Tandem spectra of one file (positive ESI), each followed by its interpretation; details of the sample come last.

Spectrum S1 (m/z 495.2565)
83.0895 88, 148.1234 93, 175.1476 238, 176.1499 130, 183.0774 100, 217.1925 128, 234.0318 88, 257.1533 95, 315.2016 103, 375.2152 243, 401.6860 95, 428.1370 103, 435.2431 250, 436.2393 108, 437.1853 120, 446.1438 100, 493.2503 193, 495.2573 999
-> Best ion formula, uncertain: C24H40NaO9+. This scan alone may not settle the call. Observed at 321 s.

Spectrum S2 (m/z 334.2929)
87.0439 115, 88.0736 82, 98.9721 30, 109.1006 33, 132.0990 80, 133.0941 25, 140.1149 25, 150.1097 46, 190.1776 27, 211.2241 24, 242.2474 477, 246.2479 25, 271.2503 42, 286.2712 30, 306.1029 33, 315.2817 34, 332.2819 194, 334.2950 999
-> C18H40NO4+; most likely C18H39NO4 as [M+H]+. No structure assigned. This scan alone may not settle the call. Observed at 315 s.
Possible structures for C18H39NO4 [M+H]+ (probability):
  CCCCCCCCCCCC[N+]([O-])(CCO)CCOCCO (in silico): 10%
  3-[2,3-dihydroxypropyl(dodecyl)amino]propane-1,2-diol, CCCCCCCCCCCCN(CC(O)CO)CC(O)CO: 9%
  none of these: 81%
Assigned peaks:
  87.0439 C4H7O2+
  109.1006 C8H13+
  242.2474 C15H32NO+ (C3H8O3 lost)
  334.2950 C18H40NO4+ (precursor)

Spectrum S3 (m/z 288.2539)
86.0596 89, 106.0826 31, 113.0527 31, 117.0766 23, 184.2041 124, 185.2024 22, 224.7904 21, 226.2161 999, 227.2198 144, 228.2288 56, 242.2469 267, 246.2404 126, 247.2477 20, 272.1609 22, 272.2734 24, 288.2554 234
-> C16H34NO3+; most likely C16H33NO3 as [M+H]+. No structure assigned. This scan alone may not settle the call. Observed at 317 s.
Possible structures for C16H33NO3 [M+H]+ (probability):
  Lauryl diethanolamide, CCCCCCCCCCCC(=O)N(CCO)CCO: 30%
  N-[2-(2-hydroxyethoxy)ethyl]dodecanamide, CCCCCCCCCCCC(=O)NCCOCCO: 11%
  N-decyl-4-(2-hydroxyethoxy)butanamide, CCCCCCCCCCNC(=O)CCCOCCO: 3%
  11-(2-hydroxyethoxy)-N-propylundecanamide, CCCNC(=O)CCCCCCCCCCOCCO: 3%
  none of these: 53%
Assigned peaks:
  86.0596 C4H8NO+
  226.2161 C14H28NO+ (C2H6O2 lost)
  242.2469 C15H32NO+ (CH2O2 lost)
  288.2554 C16H34NO3+ (precursor)

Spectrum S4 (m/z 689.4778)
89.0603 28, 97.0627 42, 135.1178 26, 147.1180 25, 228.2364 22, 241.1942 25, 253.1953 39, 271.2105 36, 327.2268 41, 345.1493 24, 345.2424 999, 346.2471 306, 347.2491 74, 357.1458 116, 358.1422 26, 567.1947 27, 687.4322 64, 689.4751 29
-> [2M+H]+ of C22H32O3; a weak lead is Testosterone propionate, CCC(=O)OC1CCC2C3CCC4=CC(=O)CCC4(C)C3CCC12C or something close to it. Another ion of the same compound would help confirm this. Observed at 316 s.
Assigned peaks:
  345.2424 C22H33O3+
  357.1458 C24H21O3+
  689.4751 C44H65O6+ (precursor)

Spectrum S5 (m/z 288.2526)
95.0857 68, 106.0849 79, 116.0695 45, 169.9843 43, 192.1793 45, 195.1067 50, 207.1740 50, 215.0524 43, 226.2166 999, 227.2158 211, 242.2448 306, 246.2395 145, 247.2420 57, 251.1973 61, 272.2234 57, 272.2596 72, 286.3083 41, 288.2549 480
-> C16H34NO3+; most likely C16H33NO3 as [M+H]+. No structure assigned. This scan alone may not settle the call. Observed at 318 s.
Possible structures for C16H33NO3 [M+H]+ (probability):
  Lauryl diethanolamide, CCCCCCCCCCCC(=O)N(CCO)CCO: 30%
  N-[2-(2-hydroxyethoxy)ethyl]dodecanamide, CCCCCCCCCCCC(=O)NCCOCCO: 11%
  N-decyl-4-(2-hydroxyethoxy)butanamide, CCCCCCCCCCNC(=O)CCCOCCO: 3%
  11-(2-hydroxyethoxy)-N-propylundecanamide, CCCNC(=O)CCCCCCCCCCOCCO: 3%
  none of these: 53%
Assigned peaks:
  95.0857 C7H11+
  116.0695 C5H10NO2+
  207.1740 C14H23O+ (C2H11NO2 lost)
  226.2166 C14H28NO+ (C2H6O2 lost)
  288.2549 C16H34NO3+ (precursor)

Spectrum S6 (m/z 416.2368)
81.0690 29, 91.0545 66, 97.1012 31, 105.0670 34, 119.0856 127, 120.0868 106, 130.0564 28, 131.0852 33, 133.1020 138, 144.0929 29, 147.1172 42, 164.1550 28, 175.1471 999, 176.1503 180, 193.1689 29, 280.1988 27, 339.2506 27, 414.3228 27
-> [M+H]+ of C23H33N3O2S; best candidate, uncertain: Cc1cc(C(C)(C)C)cc(C)c1CN1CCN(c2ccc(S(N)(=O)=O)cc2)CC1. Observed at 323 s.
Possible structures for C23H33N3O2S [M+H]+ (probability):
  Cc1cc(C(C)(C)C)cc(C)c1CN1CCN(c2ccc(S(N)(=O)=O)cc2)CC1: 50%
  none of these: 50%
Assigned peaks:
  91.0545 C7H7+
  119.0856 C9H11+
  147.1172 C11H15+
  175.1471 C13H19+

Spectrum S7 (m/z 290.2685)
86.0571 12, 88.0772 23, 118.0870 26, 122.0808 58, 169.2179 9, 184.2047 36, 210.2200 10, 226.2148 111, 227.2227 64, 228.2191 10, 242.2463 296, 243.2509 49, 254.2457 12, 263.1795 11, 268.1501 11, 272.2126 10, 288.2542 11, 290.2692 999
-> C16H36NO3+; most likely C16H35NO3 as [M+H]+. No structure assigned. Observed at 316 s.
Possible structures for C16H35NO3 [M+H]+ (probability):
  N,N-bis(2-hydroxyethyl)dodecan-1-amine oxide, CCCCCCCCCCCC[N+]([O-])(CCO)CCO: 46%
  none of these: 54%
Assigned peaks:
  118.0870 C5H12NO2+
  122.0808 C4H12NO3+
  184.2047 C12H26N+
  226.2148 C14H28NO+ (C2H8O2 lost)
  242.2463 C15H32NO+ (CH4O2 lost)
  254.2457 C16H32NO+ (2 H2O lost)
  290.2692 C16H36NO3+ (precursor)

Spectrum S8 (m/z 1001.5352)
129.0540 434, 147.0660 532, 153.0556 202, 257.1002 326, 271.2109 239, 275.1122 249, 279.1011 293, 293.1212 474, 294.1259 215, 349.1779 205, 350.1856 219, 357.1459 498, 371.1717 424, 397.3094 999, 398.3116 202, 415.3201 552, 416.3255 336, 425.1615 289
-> C50H81O20+; most likely C50H80O20 as [M+H]+. No structure assigned. Observed at 321 s.
Assigned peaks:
  129.0540 C6H9O3+
  257.1002 C12H17O6+
  275.1122 C12H19O7+
  279.1011 C18H15O3+
  293.1212 C12H21O8+
  349.1779 C23H25O3+
  350.1856 C23H26O3+•
  357.1459 C24H21O3+
  397.3094 C27H41O2+
  415.3201 C27H43O3+
  416.3255 C27H44O3+•

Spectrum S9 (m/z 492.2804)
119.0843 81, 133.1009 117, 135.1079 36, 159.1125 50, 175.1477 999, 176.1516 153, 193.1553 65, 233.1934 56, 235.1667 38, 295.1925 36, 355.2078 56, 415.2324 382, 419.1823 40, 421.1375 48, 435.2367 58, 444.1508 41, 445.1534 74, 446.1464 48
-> C23H42NO10+; most likely C23H38O10 as [M+NH4]+. No structure assigned. This scan alone may not settle the call. Observed at 323 s.
Assigned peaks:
  133.1009 C10H13+
  175.1477 C13H19+
  415.2324 C21H35O8+ (C2H7NO2 lost)

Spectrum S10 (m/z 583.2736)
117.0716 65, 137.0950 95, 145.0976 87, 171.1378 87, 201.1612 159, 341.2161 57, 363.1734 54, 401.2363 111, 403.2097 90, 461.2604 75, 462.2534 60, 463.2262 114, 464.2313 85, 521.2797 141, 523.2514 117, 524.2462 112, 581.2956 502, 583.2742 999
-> Best ion formula, uncertain: C27H44NaO12+. This scan alone may not settle the call. Observed at 327 s.

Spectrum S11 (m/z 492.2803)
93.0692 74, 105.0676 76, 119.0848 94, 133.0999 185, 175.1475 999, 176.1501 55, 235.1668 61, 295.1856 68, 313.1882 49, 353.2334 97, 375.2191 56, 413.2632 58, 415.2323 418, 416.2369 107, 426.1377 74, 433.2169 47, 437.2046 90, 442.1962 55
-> C23H42NO10+; most likely C23H38O10 as [M+NH4]+. No structure assigned. Class: Carboxylic acids and derivatives. Observed at 325 s.
Possible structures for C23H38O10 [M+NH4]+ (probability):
  (4,6,7,9-tetraacetyloxy-5-propyldecan-2-yl) acetate, CCCC(C(CC(C)OC(C)=O)OC(C)=O)C(OC(C)=O)C(CC(C)OC(C)=O)OC(C)=O: 9%
  CCCC(CC(CC(CC(CC(C)OC(C)=O)OC(C)=O)OC(C)=O)OC(C)=O)OC(C)=O (in silico): 5%
  none of these: 86%
Assigned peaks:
  93.0692 C7H9+
  119.0848 C9H11+
  133.0999 C10H13+
  175.1475 C13H19+
  353.2334 C20H33O5+
  415.2323 C21H35O8+ (C2H7NO2 lost)

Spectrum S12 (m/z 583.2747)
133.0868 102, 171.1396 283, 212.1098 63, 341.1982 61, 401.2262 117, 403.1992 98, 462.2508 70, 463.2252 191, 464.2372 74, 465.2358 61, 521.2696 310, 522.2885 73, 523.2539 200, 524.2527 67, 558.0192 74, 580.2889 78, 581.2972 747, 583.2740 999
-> Best ion formula, uncertain: C27H44NaO12+. This scan alone may not settle the call. Observed at 327 s.

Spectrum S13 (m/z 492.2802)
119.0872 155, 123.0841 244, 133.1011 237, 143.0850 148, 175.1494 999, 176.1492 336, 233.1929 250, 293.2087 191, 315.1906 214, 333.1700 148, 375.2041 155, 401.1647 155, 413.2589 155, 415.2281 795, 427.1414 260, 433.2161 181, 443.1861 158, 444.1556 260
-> Best ion formula, uncertain: C23H42NO10+. This scan alone may not settle the call. Some main peaks are unassigned, so the spectrum may be mixed. Observed at 326 s.

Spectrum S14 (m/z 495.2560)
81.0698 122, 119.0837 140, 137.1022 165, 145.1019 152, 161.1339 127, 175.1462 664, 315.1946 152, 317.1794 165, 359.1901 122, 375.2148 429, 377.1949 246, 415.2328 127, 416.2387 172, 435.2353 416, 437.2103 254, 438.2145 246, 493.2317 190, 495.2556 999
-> Best ion formula, uncertain: C24H40NaO9+. Observed at 317 s.
Assigned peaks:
  81.0698 C6H9+
  415.2328 C21H35O8+ (C3H5NaO lost)
  435.2353 C22H36NaO7+ (C2H4O2 lost)
  495.2556 C24H40NaO9+ (precursor)

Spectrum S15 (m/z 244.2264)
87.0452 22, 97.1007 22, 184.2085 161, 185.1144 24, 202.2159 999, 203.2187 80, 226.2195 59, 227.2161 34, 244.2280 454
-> C14H30NO2+; most likely C14H29NO2 as [M+H]+. No structure assigned. This scan alone may not settle the call. Observed at 315 s.
Assigned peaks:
  202.2159 C12H28NO+ (C2H2O lost)
  244.2280 C14H30NO2+ (precursor)

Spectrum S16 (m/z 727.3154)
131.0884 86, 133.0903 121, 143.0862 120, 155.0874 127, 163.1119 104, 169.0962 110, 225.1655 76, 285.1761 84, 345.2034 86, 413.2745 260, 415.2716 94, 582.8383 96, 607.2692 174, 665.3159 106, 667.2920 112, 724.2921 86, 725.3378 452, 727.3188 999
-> Precursor loses C2H4O2 to 667.2920. Low-mass fragments fit 163.1119 C11H15O+, 143.0862 C11H11+. Formula: undetermined. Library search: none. Observed at 323 s.

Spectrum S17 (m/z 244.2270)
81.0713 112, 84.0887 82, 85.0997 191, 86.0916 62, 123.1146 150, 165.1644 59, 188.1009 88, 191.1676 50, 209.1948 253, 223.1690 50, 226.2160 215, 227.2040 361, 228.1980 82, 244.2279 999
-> The ion is C14H30NO2+. Observed at 318 s.

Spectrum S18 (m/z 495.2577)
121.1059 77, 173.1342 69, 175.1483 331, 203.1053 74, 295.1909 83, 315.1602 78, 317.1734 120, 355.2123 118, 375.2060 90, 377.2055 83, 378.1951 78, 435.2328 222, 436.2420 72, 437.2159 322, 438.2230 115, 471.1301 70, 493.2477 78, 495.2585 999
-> Best ion formula, uncertain: C24H40NaO9+. This scan alone may not settle the call. Observed at 318 s.

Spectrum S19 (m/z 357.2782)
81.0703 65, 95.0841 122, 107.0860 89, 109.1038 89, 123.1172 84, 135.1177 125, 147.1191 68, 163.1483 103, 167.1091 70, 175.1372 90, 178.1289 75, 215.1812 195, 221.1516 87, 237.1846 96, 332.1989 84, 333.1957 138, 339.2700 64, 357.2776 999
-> Low-mass fragments fit 163.1483 C12H19+, 123.1172 C9H15+, 107.0860 C8H11+, 81.0703 C6H9+. Formula: undetermined. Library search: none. Observed at 321 s.

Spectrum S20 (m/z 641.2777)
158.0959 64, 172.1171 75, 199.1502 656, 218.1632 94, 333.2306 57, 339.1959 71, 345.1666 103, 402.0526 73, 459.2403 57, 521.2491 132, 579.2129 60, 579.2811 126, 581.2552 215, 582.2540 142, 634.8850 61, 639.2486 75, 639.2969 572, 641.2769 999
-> Best ion formula, uncertain: C29H46NaO14+. This scan alone may not settle the call. Observed at 315 s.

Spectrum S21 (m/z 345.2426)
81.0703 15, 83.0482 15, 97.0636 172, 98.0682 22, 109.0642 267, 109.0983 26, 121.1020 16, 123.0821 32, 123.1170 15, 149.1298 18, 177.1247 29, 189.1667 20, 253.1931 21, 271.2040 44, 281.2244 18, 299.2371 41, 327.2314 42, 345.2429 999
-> [M+H]+ of C22H32O3; best candidate, uncertain: 3-oxo-23,24-bisnor-4-cholenoate, CC(C(=O)O)C1CCC2C3CCC4=CC(=O)CCC4(C)C3CCC12C. Class: Steroids and steroid derivatives. Observed at 315 s.
Possible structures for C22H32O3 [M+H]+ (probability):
  3-oxo-23,24-bisnor-4-cholenoate, CC(C(=O)O)C1CCC2C3CCC4=CC(=O)CCC4(C)C3CCC12C: 54%
  CC(O)(C=O)C1CCC2C3CCC4=CC(=O)CCC4(C)C3CCC21C: 6%
  Testosterone propionate, CCC(=O)OC1CCC2C3CC=C4CC(=O)CCC4(C)C3CCC12C: 4%
  none of these: 36%
Assigned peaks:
  81.0703 C6H9+
  83.0482 C5H7O+
  109.0642 C7H9O+
  123.1170 C9H15+
  253.1931 C19H25+ (C3H8O3 lost)
  271.2040 C19H27O+ (C3H6O2 lost)
  281.2244 C21H29+ (CH2O2 + H2O lost)
  299.2371 C21H31O+ (CH2O2 lost)
  327.2314 C22H31O2+ (H2O lost)
  345.2429 C22H33O3+ (precursor)

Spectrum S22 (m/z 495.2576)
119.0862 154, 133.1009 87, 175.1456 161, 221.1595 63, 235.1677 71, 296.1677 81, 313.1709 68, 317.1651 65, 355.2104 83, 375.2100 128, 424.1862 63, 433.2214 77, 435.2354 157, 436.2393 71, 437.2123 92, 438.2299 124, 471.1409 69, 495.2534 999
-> Best ion formula, uncertain: C24H40NaO9+. This scan alone may not settle the call. Observed at 320 s.

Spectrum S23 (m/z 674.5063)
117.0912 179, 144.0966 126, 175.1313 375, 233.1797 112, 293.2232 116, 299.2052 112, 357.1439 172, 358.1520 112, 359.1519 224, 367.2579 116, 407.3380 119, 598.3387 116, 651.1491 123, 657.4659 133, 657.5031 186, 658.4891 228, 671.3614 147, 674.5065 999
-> Best ion formula, uncertain: C33H72NO12+. This scan alone may not settle the call. Observed at 316 s.

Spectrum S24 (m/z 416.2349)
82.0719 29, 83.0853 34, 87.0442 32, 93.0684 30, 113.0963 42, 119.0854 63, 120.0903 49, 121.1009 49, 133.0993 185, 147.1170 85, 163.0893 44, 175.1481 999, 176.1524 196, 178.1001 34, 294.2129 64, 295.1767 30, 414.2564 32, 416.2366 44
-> [M+H]+ of C23H33N3O2S; best candidate, uncertain: Cc1cc(C(C)(C)C)cc(C)c1CN1CCN(c2ccc(S(N)(=O)=O)cc2)CC1. Observed at 325 s.
Possible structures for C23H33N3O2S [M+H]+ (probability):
  Cc1cc(C(C)(C)C)cc(C)c1CN1CCN(c2ccc(S(N)(=O)=O)cc2)CC1: 50%
  none of these: 50%
Assigned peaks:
  113.0963 C7H13O+
  119.0854 C9H11+
  121.1009 C9H13+
  147.1170 C11H15+
  163.0893 C6H15N2OS+
  175.1481 C13H19+
  416.2366 C23H34N3O2S+ (precursor)

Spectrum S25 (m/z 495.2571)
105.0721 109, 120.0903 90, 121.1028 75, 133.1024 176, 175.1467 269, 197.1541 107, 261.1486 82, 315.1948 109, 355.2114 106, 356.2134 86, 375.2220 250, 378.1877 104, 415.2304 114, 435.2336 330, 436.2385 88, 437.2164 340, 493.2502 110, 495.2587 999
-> Best ion formula, uncertain: C24H40NaO9+. This scan alone may not settle the call. Observed at 319 s.

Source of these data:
Sample origin: Homo sapiens
Mass spectrometer: maXis impact HD
Study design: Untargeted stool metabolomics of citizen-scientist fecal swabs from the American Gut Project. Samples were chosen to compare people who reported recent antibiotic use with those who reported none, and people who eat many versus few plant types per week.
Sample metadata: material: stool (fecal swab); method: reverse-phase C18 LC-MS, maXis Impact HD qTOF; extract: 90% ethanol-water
Data set: American Gut Phase 1 - Metabolomics
